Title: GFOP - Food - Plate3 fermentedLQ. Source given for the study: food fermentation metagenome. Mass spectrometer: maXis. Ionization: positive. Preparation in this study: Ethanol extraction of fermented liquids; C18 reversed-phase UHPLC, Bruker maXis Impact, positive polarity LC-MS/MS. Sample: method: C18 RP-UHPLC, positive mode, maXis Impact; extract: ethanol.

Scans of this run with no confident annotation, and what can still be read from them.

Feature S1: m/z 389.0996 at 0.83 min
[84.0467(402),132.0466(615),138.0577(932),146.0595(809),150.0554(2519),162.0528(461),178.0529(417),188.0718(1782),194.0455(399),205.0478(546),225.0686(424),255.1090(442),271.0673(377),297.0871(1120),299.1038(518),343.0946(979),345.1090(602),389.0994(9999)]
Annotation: Mass differences fit CO2 to 345.1090, CH2O2 to 343.0946. No confident formula. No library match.

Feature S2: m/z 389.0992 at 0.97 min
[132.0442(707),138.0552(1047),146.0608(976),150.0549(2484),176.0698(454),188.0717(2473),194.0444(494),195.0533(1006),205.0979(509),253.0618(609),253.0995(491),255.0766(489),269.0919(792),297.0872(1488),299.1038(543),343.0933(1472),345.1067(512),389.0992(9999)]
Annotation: C18H17N2O8+; most likely C18H16N2O8 as [M+H]+. No structure assigned. This scan alone may not settle the call. (p = 0.82).
Fragment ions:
389.0992 C18H17N2O8+ (precursor)
343.0933 C17H15N2O6+ (CH2O2 lost)
299.1038 C16H15N2O4+ (C2H2O4 lost)
297.0872 C16H13N2O4+ (C2H4O4 lost)
269.0919 C15H13N2O3+
255.0766 C14H11N2O3+
253.0995 C15H13N2O2+
253.0618 C14H9N2O3+
205.0979 C11H13N2O2+
195.0533 C9H9NO4+•
188.0717 C11H10NO2+
150.0549 C8H8NO2+
146.0608 C9H8NO+
138.0552 C7H8NO2+
132.0442 C8H6NO+
Chance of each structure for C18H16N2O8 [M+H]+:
Betanidin, O=C(O)C1=NC(C(=O)O)CC(C=CN2c3cc(O)c(O)cc3CC2C(=O)O)=C1 40%
not listed 60%

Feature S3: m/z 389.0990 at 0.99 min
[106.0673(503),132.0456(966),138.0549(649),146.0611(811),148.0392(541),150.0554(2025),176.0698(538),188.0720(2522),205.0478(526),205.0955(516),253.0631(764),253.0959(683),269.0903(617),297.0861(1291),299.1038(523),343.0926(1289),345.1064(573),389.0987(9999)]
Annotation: C18H17N2O8+; most likely C18H16N2O8 as [M+H]+. No structure assigned. This scan alone may not settle the call. (p = 0.71).
Fragment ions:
389.0987 C18H17N2O8+ (precursor)
343.0926 C17H15N2O6+ (CH2O2 lost)
299.1038 C16H15N2O4+ (C2H2O4 lost)
253.0631 C14H9N2O3+
188.0720 C11H10NO2+
150.0554 C8H8NO2+
148.0392 C8H6NO2+
146.0611 C9H8NO+
138.0549 C7H8NO2+
132.0456 C8H6NO+
Chance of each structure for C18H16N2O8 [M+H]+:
Betanidin, O=C(O)C1=NC(C(=O)O)CC(C=CN2c3cc(O)c(O)cc3CC2C(=O)O)=C1 30%
not listed 70%

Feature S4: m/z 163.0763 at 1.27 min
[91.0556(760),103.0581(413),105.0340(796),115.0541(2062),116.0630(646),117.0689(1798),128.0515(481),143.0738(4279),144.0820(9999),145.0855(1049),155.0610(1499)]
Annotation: Tentative composition C10H11O2+. Possibly formed in the source. Some main peaks are unassigned, so the spectrum may be mixed.

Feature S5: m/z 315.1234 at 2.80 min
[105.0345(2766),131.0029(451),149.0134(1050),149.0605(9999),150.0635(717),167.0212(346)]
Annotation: [M+H]+ of C18H18O5; best candidate, uncertain: Diethylene glycol dibenzoate, O=C(OCCOCCOC(=O)c1ccccc1)c1ccccc1. (p = 0.69).
Fragment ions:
149.0605 C9H9O2+
105.0345 C7H5O+
Chance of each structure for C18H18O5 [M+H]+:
Diethylene glycol dibenzoate, O=C(OCCOCCOC(=O)c1ccccc1)c1ccccc1 69%
not listed 31%

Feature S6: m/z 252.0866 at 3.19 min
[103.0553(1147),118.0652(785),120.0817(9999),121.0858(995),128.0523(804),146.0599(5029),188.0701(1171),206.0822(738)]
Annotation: [M+H]+ of C12H13NO5; best candidate, uncertain: n-carboxyacetyl-d-phenylalanine, O=C(O)CC(=O)NC(Cc1ccccc1)C(=O)O. (p = 0.52).
Fragment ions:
206.0822 C11H12NO3+ (CH2O2 lost)
146.0599 C9H8NO+
120.0817 C8H10N+
118.0652 C8H8N+
103.0553 C8H7+
Chance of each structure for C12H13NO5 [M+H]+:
n-carboxyacetyl-d-phenylalanine, O=C(O)CC(=O)NC(Cc1ccccc1)C(=O)O 52%
not listed 48%

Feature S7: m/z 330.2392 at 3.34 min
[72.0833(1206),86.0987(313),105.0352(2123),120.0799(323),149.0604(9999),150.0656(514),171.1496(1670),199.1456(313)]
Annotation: Tentatively Ile-Val-Val, CCC(C)C(N)C(=O)NC(C(=O)NC(C(=O)O)C(C)C)C(C)C or a related isomer (C16H31N3O4, [M+H]+). This scan alone may not settle the call. (p = 0.50).
Fragment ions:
171.1496 C9H19N2O+
149.0604 C9H9O2+
Chance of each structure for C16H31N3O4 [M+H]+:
Leu-Val-Val, CC(C)CC(N)C(=O)NC(C(=O)NC(C(=O)O)C(C)C)C(C)C 16%
Ile-Val-Val, CCC(C)C(N)C(=O)NC(C(=O)NC(C(=O)O)C(C)C)C(C)C 9%
not listed 75%

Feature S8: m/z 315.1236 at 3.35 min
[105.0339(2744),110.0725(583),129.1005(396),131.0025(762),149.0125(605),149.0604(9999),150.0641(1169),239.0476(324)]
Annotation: [M+H]+ of C18H18O5; best candidate, uncertain: Diethylene glycol dibenzoate, O=C(OCCOCCOC(=O)c1ccccc1)c1ccccc1. (p = 0.69).
Fragment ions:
149.0604 C9H9O2+
105.0339 C7H5O+
Chance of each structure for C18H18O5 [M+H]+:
Diethylene glycol dibenzoate, O=C(OCCOCCOC(=O)c1ccccc1)c1ccccc1 69%
not listed 31%

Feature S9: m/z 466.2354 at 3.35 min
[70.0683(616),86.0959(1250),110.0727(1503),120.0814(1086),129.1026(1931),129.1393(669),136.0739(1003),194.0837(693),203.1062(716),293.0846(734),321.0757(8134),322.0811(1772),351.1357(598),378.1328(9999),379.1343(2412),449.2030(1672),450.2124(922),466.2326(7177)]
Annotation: Low-mass fragments fit 129.1393 C7H17N2+, 120.0814 C8H10N+, 86.0959 C5H12N+. No confident formula. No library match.

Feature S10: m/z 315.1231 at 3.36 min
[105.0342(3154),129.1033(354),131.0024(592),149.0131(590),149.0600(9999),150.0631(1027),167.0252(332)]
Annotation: [M+H]+ of C18H18O5; best candidate, uncertain: Diethylene glycol dibenzoate, O=C(OCCOCCOC(=O)c1ccccc1)c1ccccc1. (p = 0.69).
Fragment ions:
149.0600 C9H9O2+
105.0342 C7H5O+
Chance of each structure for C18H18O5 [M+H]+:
Diethylene glycol dibenzoate, O=C(OCCOCCOC(=O)c1ccccc1)c1ccccc1 69%
not listed 31%

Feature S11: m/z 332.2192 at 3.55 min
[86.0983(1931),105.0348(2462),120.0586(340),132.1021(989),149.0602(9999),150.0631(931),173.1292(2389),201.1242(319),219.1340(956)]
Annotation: C15H30N3O5+; most likely C15H29N3O5 as [M+H]+. No structure assigned. This scan alone may not settle the call. (p = 0.89).
Fragment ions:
219.1340 C9H19N2O4+
173.1292 C8H17N2O2+
149.0602 C9H9O2+
132.1021 C6H14NO2+
105.0348 C7H5O+
Chance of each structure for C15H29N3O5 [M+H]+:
Ser-Leu-Leu, CC(C)CC(NC(=O)C(CC(C)C)NC(=O)C(N)CO)C(=O)O 12%
Ser-Ile-Leu, CCC(C)C(NC(=O)C(N)CO)C(=O)NC(CC(C)C)C(=O)O 4%
Ser-Leu-Ile, CCC(C)C(NC(=O)C(CC(C)C)NC(=O)C(N)CO)C(=O)O 3%
Ser-Ile-Ile, CCC(C)C(NC(=O)C(NC(=O)C(N)CO)C(C)CC)C(=O)O 3%
not listed 78%

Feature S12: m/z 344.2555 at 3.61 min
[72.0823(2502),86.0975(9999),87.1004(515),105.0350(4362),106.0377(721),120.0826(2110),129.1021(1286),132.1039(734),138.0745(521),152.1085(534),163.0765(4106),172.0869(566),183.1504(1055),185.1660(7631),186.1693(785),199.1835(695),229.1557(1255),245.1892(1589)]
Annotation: Tentatively Leu-Val-Ile, CCC(C)C(NC(=O)C(NC(=O)C(N)CC(C)C)C(C)C)C(=O)O or a related isomer (C17H33N3O4, [M+H]+). (p = 0.50).
Fragment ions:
245.1892 C15H23N3+•
229.1557 C11H21N2O3+
185.1660 C10H21N2O+
183.1504 C10H19N2O+
172.0869 C10H10N3+
163.0765 C10H11O2+
152.1085 C9H14NO+
129.1021 C6H13N2O+
86.0975 C5H12N+

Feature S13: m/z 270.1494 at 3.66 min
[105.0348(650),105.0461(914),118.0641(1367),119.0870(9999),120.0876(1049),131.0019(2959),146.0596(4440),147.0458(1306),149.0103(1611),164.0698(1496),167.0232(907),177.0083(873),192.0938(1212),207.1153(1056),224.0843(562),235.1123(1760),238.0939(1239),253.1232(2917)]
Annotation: Mass differences fit NH3 to 253.1232, H2O + NH3 to 235.1123. No confident formula. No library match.

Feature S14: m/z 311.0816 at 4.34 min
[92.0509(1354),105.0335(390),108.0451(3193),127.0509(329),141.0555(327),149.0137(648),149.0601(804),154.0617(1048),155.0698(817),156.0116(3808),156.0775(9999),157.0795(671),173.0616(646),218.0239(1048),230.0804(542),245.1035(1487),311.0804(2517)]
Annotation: Likely Sulfadimethoxine, COc1cc(NS(=O)(=O)c2ccc(N)cc2)nc(OC)n1 (C12H14N4O4S, [M+H]+). (p = 0.78).
Fragment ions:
311.0804 C12H15N4O4S+ (precursor)
245.1035 C12H13N4O2+ (H2O2S lost)
218.0239 C6H8N3O4S+ from *S(=O)(=O)Nc1cc(OC)nc(OC)n1
156.0775 C6H10N3O2+ from *Nc1cc(OC)nc(OC)n1
156.0116 C6H6NO2S+ from *S(=O)(=O)c1ccc(N)cc1
154.0617 C6H8N3O2+ from *Nc1cc(OC)nc(OC)n1
149.0601 C9H9O2+
108.0451 C6H6NO+
92.0509 C6H6N+ from *c1ccc(N)cc1
Chance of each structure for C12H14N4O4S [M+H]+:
Sulfadimethoxine, COc1cc(NS(=O)(=O)c2ccc(N)cc2)nc(OC)n1 78%
sulphamoprine, COc1cc(OC)nc(NS(=O)(=O)c2ccc(N)cc2)n1 9%
Sulfadoxine, COc1ncnc(NS(=O)(=O)c2ccc(N)cc2)c1OC 5%
not listed 8%

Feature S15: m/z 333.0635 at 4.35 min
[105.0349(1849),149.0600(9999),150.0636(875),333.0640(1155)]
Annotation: Likely Sulfadimethoxine, COc1cc(NS(=O)(=O)c2ccc(N)cc2)nc(OC)n1 (C12H14N4O4S, [M+Na]+). Likely class: Benzene and substituted derivatives. This ion alone may not settle the call. (p = 0.74).
Fragment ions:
333.0640 C12H14N4NaO4S+ (precursor)
149.0600 C9H9O2+
105.0349 C7H5O+

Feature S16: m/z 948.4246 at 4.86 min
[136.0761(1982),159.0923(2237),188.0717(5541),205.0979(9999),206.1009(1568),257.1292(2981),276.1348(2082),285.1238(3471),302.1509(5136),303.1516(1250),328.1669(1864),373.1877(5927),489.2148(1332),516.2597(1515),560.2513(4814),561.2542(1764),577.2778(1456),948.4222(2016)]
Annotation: Tentative composition C49H58N9O11+. (p = 0.72).
Fragment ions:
948.4222 C49H58N9O11+ (precursor)
328.1669 C18H22N3O3+
302.1509 C16H20N3O3+
285.1238 C16H17N2O3+
276.1348 C14H18N3O3+
257.1292 C15H17N2O2+
205.0979 C11H13N2O2+
188.0717 C11H10NO2+
159.0923 C10H11N2+
136.0761 C8H10NO+

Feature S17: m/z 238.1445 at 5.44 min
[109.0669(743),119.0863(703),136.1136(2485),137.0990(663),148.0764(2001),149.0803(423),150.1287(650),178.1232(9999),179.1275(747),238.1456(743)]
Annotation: C13H20NO3+; most likely C13H19NO3 as [M+H]+. No structure assigned. This scan alone may not settle the call. (p = 0.83).
Fragment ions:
238.1456 C13H20NO3+ (precursor)
178.1232 C11H16NO+ (C2H4O2 lost)
150.1287 C10H16N+ (C3H4O3 lost)
148.0764 C9H10NO+ (C4H10O2 lost)
136.1136 C9H14N+
119.0863 C9H11+

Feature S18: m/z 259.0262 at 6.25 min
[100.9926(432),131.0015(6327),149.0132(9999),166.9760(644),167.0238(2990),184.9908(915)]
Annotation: Reads as metal adduct ion. (p = 0.82)

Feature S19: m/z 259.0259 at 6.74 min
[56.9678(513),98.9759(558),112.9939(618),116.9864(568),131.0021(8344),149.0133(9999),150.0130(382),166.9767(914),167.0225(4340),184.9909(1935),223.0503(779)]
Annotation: Reads as metal adduct ion. (p = 0.82)

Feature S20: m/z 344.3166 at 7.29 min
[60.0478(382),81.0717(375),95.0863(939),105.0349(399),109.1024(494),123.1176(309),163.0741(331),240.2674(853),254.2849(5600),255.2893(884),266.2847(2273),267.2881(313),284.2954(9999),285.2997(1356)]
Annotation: A weak lead: Cer 20:0;O2, C20H41NO3, [M+H]+. (p = 0.62).
Fragment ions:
284.2954 C18H38NO+ (C2H4O2 lost)
266.2847 C18H36N+ (C2H6O3 lost)
254.2849 C17H36N+ (C3H6O3 lost)
109.1024 C8H13+
95.0863 C7H11+

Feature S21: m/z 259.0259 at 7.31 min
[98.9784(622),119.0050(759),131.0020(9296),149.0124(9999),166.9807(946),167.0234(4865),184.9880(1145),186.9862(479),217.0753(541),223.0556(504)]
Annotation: Reads as metal adduct ion. (p = 0.82)

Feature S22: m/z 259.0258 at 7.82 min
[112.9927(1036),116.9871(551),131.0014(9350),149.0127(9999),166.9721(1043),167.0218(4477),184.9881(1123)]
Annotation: Reads as metal adduct ion. (p = 0.82)

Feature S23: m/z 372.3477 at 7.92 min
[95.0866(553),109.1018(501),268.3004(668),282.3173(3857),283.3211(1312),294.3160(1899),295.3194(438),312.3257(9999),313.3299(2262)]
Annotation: Mass differences fit C2H4O2 to 312.3257. Low-mass fragments fit 109.1018 C8H13+, 95.0866 C7H11+. No confident formula. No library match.

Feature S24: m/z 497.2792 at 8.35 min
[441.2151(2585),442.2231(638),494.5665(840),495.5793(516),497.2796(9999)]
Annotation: The ion is C28H43NaO4P+. This ion alone may not settle the call.

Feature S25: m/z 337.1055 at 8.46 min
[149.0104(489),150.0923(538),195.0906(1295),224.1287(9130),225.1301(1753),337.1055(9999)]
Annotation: The ion is C18H18NaO5+. This ion alone may not settle the call.
